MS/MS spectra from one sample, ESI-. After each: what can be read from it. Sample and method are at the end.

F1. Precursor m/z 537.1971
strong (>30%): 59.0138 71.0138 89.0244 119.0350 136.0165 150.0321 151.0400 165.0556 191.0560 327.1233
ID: Likely Tanegoside (Not validated), COc1cc(C2OCC(C(OC3OC(CO)C(O)C(O)C3O)c3ccc(O)c(OC)c3)C2CO)ccc1O or a close isomer (C26H34O12, [M-H]-). Confidence 0.70. CE 27.5.
Peaks: 327.1233 = C19H19O5-; 191.0560 = C7H11O6-; 165.0556 = C9H9O3-; 151.0400 = C8H7O3-; 150.0321 = C8H6O3-•; 136.0165 = C7H4O3-•; 119.0350 = C4H7O4-; 89.0244 = C3H5O3-; 71.0138 = C3H3O2-; 59.0138 = C2H3O2-
Ranked candidates for C26H34O12 [M-H]-: Tanegoside (Not validated), COc1cc(C2OCC(C(OC3OC(CO)C(O)C(O)C3O)c3ccc(O)c(OC)c3)C2CO)ccc1O 0.15; COc1cc(C(O)C2COC(c3ccc(O)c(OC)c3)C2COC2OC(CO)C(O)C(O)C2O)ccc1O 0.04; other 0.81

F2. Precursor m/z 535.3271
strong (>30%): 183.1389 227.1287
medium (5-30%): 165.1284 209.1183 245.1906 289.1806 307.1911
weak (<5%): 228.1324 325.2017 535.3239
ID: Ion formula probably C30H47O8-. Confidence 0.71. CE 27.5.
Peaks: 535.3239 = precursor; 325.2017 = C18H29O5-; 307.1911 = C18H27O4-; 289.1806 = C18H25O3-; 227.1287 = C12H19O4-; 209.1183 = C12H17O3-; 183.1389 = C11H19O2-; 165.1284 = C11H17O-

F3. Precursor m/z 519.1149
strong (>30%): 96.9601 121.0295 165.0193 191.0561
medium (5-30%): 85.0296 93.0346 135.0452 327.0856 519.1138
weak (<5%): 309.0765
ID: Ion C24H23O13-, likely [M-H]- of C24H24O13; structure open. Confidence 0.73. CE 27.5.
Peaks: 519.1138 = precursor; 309.0765 = C18H13O5-; 191.0561 = C7H11O6-; 165.0193 = C8H5O4-; 135.0452 = C8H7O2-; 121.0295 = C7H5O2-; 93.0346 = C6H5O-; 85.0296 = C4H5O2-

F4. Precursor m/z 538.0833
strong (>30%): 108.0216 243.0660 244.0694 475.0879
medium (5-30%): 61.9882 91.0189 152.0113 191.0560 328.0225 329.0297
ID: No annotation. CE 27.5.

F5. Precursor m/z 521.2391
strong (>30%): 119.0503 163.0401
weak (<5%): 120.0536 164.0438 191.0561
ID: Candidate ion formulas, none certain: C27H37O10-, score 0.83. Top candidate: [M-H]- of C27H38O10. If C27H37O10-: peaks explained: 163.0401 C9H7O3-, 119.0503 C8H7O-. CE 27.5.

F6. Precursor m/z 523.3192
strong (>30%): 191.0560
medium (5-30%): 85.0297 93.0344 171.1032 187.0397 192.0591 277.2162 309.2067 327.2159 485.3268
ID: Low-mass fragments fit 171.1032 C9H15O3-, 93.0344 C6H5O-, 85.0297 C4H5O2-. CE 27.5.

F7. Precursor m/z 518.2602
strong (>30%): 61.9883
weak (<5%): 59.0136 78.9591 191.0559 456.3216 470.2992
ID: Candidate ion formulas, none certain: C24H40NO11-, score 0.82. CE 27.5.

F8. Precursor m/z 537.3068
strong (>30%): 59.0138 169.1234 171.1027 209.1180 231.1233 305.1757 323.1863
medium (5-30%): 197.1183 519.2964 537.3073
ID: Ion formula probably C29H45O9-. Confidence 0.77. CE 27.5.
Peaks: 537.3073 = precursor; 519.2964 = C29H43O8- (loss of H2O); 323.1863 = C18H27O5-; 305.1757 = C18H25O4-; 231.1233 = C11H19O5-; 209.1180 = C12H17O3-; 197.1183 = C11H17O3-; 171.1027 = C9H15O3-; 169.1234 = C10H17O2-; 59.0138 = C2H3O2-

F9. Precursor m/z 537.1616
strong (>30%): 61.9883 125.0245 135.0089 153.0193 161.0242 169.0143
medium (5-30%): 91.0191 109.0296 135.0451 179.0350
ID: Ion formula probably C25H29O13-. Confidence 0.86. CE 27.5.
Peaks: 179.0350 = C9H7O4-; 169.0143 = C7H5O5-; 161.0242 = C9H5O3-; 153.0193 = C7H5O4-; 135.0451 = C8H7O2-; 125.0245 = C6H5O3-; 109.0296 = C6H5O2-

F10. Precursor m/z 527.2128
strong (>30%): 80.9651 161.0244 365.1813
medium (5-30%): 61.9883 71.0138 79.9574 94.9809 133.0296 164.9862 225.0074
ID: Ion formula probably C25H35O12-. The call may need more than this one scan. Confidence 0.55. CE 27.5.
Peaks: 365.1813 = C16H29O9-; 161.0244 = C9H5O3-; 133.0296 = C8H5O2-; 71.0138 = C3H3O2-

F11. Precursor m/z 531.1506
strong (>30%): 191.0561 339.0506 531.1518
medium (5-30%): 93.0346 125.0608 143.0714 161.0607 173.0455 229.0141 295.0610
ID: Ion C26H27O12-, likely [M-H]- of C26H28O12; structure open. Confidence 0.87. CE 27.5.
Peaks: 531.1518 = precursor; 339.0506 = C18H11O7-; 295.0610 = C17H11O5-; 191.0561 = C7H11O6-; 173.0455 = C7H9O5-; 161.0607 = C10H9O2-; 143.0714 = C7H11O3-; 125.0608 = C7H9O2-; 93.0346 = C6H5O-
Ranked candidates for C26H28O12 [M-H]-: COc1cc(C=CC(=O)OC2C(O)CC(O)(C(=O)O)CC2OC(O)C=Cc2ccc(O)c(O)c2)ccc1O 0.14; COc1cc(C=CC(=O)OC2(C(=O)O)CC(O)C(O)C(OC(=O)CCc3ccc(O)c(O)c3)C2)ccc1O 0.07; CC(CC(=O)OC1CC(O)(C(=O)O)CC(OC(=O)C=Cc2ccc(O)c(O)c2)C1O)c1ccc(O)c(O)c1 0.06; COc1cc(C=CC(=O)OC2(C(=O)O)CC(O)C(OC(=O)CCc3ccc(O)c(O)c3)C(O)C2)ccc1O 0.06; other 0.67

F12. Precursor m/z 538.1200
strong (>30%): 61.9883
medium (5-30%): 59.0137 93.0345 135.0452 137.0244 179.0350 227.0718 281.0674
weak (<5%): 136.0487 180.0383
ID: Low-mass fragments fit 93.0345 C6H5O-, 59.0137 C2H3O2-. CE 27.5.

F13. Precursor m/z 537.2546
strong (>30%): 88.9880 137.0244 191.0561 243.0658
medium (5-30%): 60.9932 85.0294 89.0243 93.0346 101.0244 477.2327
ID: Ion formula probably C24H41O13-. Confidence 0.57. CE 27.5.
Peaks: 243.0658 = C14H11O4-; 191.0561 = C7H11O6-; 137.0244 = C7H5O3-; 101.0244 = C4H5O3-; 93.0346 = C6H5O-; 89.0243 = C3H5O3-; 88.9880 = C2HO4-; 85.0294 = C4H5O2-; 60.9932 = CHO3-

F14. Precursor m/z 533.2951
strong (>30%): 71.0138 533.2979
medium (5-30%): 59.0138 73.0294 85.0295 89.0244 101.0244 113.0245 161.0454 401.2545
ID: Ion C26H45O11-, likely [M-H]- of C26H46O11; structure open. Confidence 0.84. CE 27.5.
Peaks: 533.2979 = precursor; 401.2545 = C21H37O7-; 161.0454 = C6H9O5-; 113.0245 = C5H5O3-; 101.0244 = C4H5O3-; 89.0244 = C3H5O3-; 85.0295 = C4H5O2-; 73.0294 = C3H5O2-; 71.0138 = C3H3O2-; 59.0138 = C2H3O2-

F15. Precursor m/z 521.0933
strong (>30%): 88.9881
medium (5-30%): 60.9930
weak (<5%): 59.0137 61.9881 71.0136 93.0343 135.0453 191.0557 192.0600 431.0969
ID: Ion formula probably C23H21O14-. Confidence 0.52. CE 27.5.
Peaks: 88.9881 = C2HO4-; 60.9930 = CHO3-

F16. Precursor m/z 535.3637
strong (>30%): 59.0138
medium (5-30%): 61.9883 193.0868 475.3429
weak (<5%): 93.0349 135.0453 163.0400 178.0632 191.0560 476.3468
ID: Ion formula probably C31H51O7-. Confidence 0.53. CE 27.5.
Peaks: 475.3429 = C29H47O5- (loss of C2H4O2); 193.0868 = C11H13O3-; 191.0560 = C7H11O6-; 163.0400 = C9H7O3-; 59.0138 = C2H3O2-

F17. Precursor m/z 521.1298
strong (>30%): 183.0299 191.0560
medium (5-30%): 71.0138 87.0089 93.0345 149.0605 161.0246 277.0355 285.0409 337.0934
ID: Ion formula probably C24H25O13-. Confidence 0.90. CE 27.5.
Peaks: 337.0934 = C16H17O8-; 285.0409 = C15H9O6-; 277.0355 = C13H9O7-; 191.0560 = C7H11O6-; 183.0299 = C8H7O5-; 161.0246 = C9H5O3-; 149.0605 = C9H9O2-; 93.0345 = C6H5O-; 87.0089 = C3H3O3-; 71.0138 = C3H3O2-

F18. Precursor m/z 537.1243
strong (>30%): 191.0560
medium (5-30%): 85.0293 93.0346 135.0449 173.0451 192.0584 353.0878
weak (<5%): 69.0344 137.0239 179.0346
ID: Low-mass fragments fit 93.0346 C6H5O-, 85.0293 C4H5O2-. CE 27.5.

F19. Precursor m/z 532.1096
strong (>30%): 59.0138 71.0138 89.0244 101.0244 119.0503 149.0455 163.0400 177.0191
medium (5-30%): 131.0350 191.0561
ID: Ion formula probably C24H22NO13-. Confidence 0.50. CE 27.5.
Peaks: 191.0561 = C7H11O6-; 177.0191 = C9H5O4-; 163.0400 = C9H7O3-; 149.0455 = C5H9O5-; 131.0350 = C5H7O4-; 119.0503 = C8H7O-; 101.0244 = C4H5O3-; 89.0244 = C3H5O3-; 71.0138 = C3H3O2-; 59.0138 = C2H3O2-

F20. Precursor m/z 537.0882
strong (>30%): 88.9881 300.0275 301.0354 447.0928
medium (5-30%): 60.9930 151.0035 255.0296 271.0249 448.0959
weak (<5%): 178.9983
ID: Ion formula probably C23H21O15-. Likely class: Flavonoids. Confidence 0.79. CE 27.5.
Peaks: 447.0928 = C21H19O11- (loss of C2H2O4); 301.0354 = C15H9O7-; 300.0275 = C15H8O7-•; 88.9881 = C2HO4-; 60.9930 = CHO3-

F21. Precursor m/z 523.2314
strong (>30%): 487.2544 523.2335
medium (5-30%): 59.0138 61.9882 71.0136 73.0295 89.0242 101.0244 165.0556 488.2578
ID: Mass differences fit HCl to 487.2544. Low-mass fragments fit 101.0244 C4H5O3-, 89.0242 C3H5O3-, 73.0295 C3H5O2-, 71.0136 C3H3O2-, 59.0138 C2H3O2-. CE 27.5.

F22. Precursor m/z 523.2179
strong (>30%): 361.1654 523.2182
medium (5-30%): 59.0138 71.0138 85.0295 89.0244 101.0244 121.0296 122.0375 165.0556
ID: Tentatively Secoisolariciresinol monoglucoside, COc1cc(CC(CO)C(COC2OC(CO)C(O)C(O)C2O)Cc2ccc(O)c(OC)c2)ccc1O or a related isomer (C26H36O11, [M-H]-). Likely class: Lignan glycosides. Confidence 0.57. CE 27.5.
Peaks: 523.2182 = precursor; 361.1654 = C20H25O6-; 165.0556 = C9H9O3-; 122.0375 = C7H6O2-•; 121.0296 = C7H5O2-; 101.0244 = C4H5O3-; 89.0244 = C3H5O3-; 85.0295 = C4H5O2-; 71.0138 = C3H3O2-; 59.0138 = C2H3O2-
Ranked candidates for C26H36O11 [M-H]-: Secoisolariciresinol monoglucoside, COc1cc(CC(CO)C(COC2OC(CO)C(O)C(O)C2O)Cc2ccc(O)c(OC)c2)ccc1O 0.57; other 0.43

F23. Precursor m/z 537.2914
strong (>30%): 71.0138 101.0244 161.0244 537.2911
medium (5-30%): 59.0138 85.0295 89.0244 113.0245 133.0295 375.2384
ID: Ion C25H45O12-, likely [M-H]- of C25H46O12; structure open. Confidence 0.81. CE 27.5.
Peaks: 537.2911 = precursor; 375.2384 = C19H35O7-; 161.0244 = C9H5O3-; 133.0295 = C8H5O2-; 113.0245 = C5H5O3-; 101.0244 = C4H5O3-; 89.0244 = C3H5O3-; 85.0295 = C4H5O2-; 71.0138 = C3H3O2-; 59.0138 = C2H3O2-
Ranked candidates for C25H46O12 [M-H]-: CC(CCC1C(C)CC(OC2OC(CO)C(O)C(O)C2O)CC1(C)C)OC1OC(CO)C(O)C(O)C1O 0.14; other 0.86

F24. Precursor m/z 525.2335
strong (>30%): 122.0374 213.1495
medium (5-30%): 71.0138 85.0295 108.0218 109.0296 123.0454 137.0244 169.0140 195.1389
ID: Ion formula probably C26H37O11-. Confidence 0.76. CE 27.5.
Peaks: 213.1495 = C12H21O3-; 195.1389 = C12H19O2-; 169.0140 = C7H5O5-; 137.0244 = C7H5O3-; 123.0454 = C7H7O2-; 122.0374 = C7H6O2-•; 109.0296 = C6H5O2-; 85.0295 = C4H5O2-; 71.0138 = C3H3O2-

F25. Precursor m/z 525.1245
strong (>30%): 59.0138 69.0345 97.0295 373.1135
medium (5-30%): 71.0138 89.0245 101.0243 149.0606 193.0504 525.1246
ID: Tentatively C=CC1C(OC2OC(CO)C(O)C(O)C2O)OC=C2C(=O)OC(OC(=O)c3cc(O)c(O)c(O)c3)CC21 or a related isomer (C23H26O14, [M-H]-). Confidence 0.65. CE 27.5.
Peaks: 525.1246 = precursor; 373.1135 = C16H21O10-; 193.0504 = C10H9O4-; 149.0606 = C9H9O2-; 101.0243 = C4H5O3-; 97.0295 = C5H5O2-; 89.0245 = C3H5O3-; 71.0138 = C3H3O2-; 69.0345 = C4H5O-; 59.0138 = C2H3O2-
Ranked candidates for C23H26O14 [M-H]-: C=CC1C(OC2OC(CO)C(O)C(O)C2O)OC=C2C(=O)OC(OC(=O)c3cc(O)c(O)c(O)c3)CC21 0.65; other 0.35

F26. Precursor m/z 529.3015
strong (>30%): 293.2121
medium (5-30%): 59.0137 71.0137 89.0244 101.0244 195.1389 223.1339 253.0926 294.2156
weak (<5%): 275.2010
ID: A weak lead: MGMG 18:3;O, C27H46O10, [M-H]-. Confidence 0.59. CE 27.5.
Peaks: 293.2121 = C18H29O3-; 253.0926 = C9H17O8-; 223.1339 = C13H19O3-; 195.1389 = C12H19O2-; 101.0244 = C4H5O3-; 89.0244 = C3H5O3-; 71.0137 = C3H3O2-; 59.0137 = C2H3O2-

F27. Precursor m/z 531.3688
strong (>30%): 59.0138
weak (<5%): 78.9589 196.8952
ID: Ion C32H51O6-, likely [M-H]- of C32H52O6; structure open. Confidence 0.71. CE 27.5.
Peaks: 59.0138 = C2H3O2-

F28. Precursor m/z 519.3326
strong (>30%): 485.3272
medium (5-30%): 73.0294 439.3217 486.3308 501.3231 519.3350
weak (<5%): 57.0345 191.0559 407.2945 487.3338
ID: Ion formula C30H47O7-; adduct and structure open. CE 27.5.

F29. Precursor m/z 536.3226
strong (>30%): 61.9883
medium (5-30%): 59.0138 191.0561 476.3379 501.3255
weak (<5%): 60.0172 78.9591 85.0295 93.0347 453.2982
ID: Ion formula probably C29H46NO8-. Confidence 0.82. CE 27.5.
Peaks: 191.0561 = C7H11O6-; 59.0138 = C2H3O2-

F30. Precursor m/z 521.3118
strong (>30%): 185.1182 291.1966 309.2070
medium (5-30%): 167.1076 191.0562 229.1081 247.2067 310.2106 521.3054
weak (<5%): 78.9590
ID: Ion C29H45O8-, likely [M-H]- of C29H46O8; structure open. Confidence 0.82. CE 27.5.
Peaks: 309.2070 = C18H29O4-; 291.1966 = C18H27O3-; 247.2067 = C17H27O-; 229.1081 = C11H17O5-; 191.0562 = C7H11O6-; 185.1182 = C10H17O3-; 167.1076 = C10H15O2-

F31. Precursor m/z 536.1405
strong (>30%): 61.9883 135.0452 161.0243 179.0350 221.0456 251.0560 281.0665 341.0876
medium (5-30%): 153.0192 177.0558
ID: Ion formula probably C24H26NO13-. Confidence 0.83. CE 27.5.
Peaks: 341.0876 = C15H17O9-; 281.0665 = C13H13O7-; 251.0560 = C12H11O6-; 221.0456 = C11H9O5-; 179.0350 = C9H7O4-; 177.0558 = C10H9O3-; 161.0243 = C9H5O3-; 153.0192 = C7H5O4-; 135.0452 = C8H7O2-

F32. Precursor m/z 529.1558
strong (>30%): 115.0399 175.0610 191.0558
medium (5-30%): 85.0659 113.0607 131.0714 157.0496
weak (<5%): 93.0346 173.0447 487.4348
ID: Ion C23H29O14-, likely [M-H]- of C23H30O14; structure open. Confidence 0.74. CE 27.5.
Peaks: 191.0558 = C7H11O6-; 175.0610 = C7H11O5-; 131.0714 = C6H11O3-; 115.0399 = C5H7O3-; 113.0607 = C6H9O2-; 85.0659 = C5H9O-

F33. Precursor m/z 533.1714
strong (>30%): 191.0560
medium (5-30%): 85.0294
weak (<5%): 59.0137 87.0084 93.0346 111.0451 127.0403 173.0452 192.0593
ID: Ion formula probably C19H33O17-. Confidence 0.82. CE 27.5.
Peaks: 191.0560 = C7H11O6-; 85.0294 = C4H5O2-

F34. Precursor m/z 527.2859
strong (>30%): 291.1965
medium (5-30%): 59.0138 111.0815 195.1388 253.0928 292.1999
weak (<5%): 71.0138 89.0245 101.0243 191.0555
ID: Ion C27H43O10-, likely [M-H]- of C27H44O10; structure open. Likely class: Fatty Acyls. Confidence 0.86. CE 27.5.
Peaks: 291.1965 = C18H27O3-; 253.0928 = C9H17O8-; 195.1388 = C12H19O2-; 111.0815 = C7H11O-; 101.0243 = C4H5O3-; 71.0138 = C3H3O2-; 59.0138 = C2H3O2-

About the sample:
Study organism: Nyssa sinensis
MS platform: Q Exactive
Dataset: Reference metabolome of Nyssa sinensis, several tissues, redundant spectra removed
